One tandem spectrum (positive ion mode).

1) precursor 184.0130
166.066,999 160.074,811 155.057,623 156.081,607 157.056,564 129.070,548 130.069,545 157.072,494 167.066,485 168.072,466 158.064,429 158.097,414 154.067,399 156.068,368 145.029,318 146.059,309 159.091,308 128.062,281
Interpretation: No confident match or formula. Elutes at 180 s.

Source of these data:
Organism: Lecanicillium psalliotae
Mass spectrometer: Xevo TQ MS
Strain: H35
Medium: coffee
Dataset: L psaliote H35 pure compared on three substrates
Tags: Hyperparasite fungi
